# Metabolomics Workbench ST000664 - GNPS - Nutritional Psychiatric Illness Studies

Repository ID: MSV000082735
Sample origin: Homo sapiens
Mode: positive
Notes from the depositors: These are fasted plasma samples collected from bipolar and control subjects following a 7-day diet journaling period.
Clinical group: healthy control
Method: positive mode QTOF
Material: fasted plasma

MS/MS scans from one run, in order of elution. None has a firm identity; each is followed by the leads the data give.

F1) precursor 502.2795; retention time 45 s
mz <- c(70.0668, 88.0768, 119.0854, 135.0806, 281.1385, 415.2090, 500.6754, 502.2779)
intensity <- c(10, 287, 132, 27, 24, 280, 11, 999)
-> Fragments with one fitting formula: 119.0854 C9H11+, 88.0768 C4H10NO+. Candidate ion formulas, none certain: C28H40NO7+, score 0.30.

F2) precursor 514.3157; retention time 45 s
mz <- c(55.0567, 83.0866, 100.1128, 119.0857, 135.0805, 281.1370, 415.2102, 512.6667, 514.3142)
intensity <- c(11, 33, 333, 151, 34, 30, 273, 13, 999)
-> Fragments with one fitting formula: 119.0857 C9H11+, 100.1128 C6H14N+, 83.0866 C6H11+. Candidate ion formulas, none certain: C30H44NO6+, score 0.48.

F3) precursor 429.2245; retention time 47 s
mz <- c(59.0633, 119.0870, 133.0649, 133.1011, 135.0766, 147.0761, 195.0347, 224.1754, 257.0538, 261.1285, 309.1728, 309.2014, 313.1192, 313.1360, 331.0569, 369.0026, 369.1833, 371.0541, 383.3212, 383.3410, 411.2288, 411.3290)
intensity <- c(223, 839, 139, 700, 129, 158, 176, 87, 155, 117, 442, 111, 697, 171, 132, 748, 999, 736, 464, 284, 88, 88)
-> Fragments with one fitting formula: 147.0761 C5H11N2O3+, 133.1011 C10H13+.

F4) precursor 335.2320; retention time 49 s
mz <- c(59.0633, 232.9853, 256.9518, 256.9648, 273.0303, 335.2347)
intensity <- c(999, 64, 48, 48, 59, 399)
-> Ion formula C19H31N2O3+; adduct and structure open. This ion alone may not settle the call.

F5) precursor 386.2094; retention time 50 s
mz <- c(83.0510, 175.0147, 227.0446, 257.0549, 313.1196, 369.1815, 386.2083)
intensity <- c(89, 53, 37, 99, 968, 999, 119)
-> Fragments: 369.1815 C19H30O5P+, 313.1196 C15H22O5P+, 175.0147 C6H8O4P+. Best ion formula, uncertain: C19H33NO5P+. Confidence 0.57.

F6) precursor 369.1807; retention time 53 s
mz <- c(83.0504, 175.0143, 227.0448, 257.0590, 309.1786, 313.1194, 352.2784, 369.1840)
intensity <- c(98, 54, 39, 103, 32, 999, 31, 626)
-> Mass differences fit C4H8 to 313.1194. Best ion formula, uncertain: C21H25N2O4+. Confidence 0.73.

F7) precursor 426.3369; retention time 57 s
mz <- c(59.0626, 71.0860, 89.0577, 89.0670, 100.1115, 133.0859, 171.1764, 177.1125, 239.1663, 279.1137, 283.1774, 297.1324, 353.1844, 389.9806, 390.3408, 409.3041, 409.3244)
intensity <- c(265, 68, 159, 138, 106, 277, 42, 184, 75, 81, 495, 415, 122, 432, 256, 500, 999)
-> Fragments with one fitting formula: 100.1115 C6H14N+, 71.0860 C5H11+.

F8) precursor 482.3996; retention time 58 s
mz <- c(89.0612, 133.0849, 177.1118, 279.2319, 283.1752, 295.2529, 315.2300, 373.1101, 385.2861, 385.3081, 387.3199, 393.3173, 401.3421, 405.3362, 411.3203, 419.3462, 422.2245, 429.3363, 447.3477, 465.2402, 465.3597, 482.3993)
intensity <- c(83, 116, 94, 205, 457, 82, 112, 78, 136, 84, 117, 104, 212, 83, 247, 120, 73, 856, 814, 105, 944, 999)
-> Candidate ion formulas, none certain: C32H52NO2+, score 0.37.
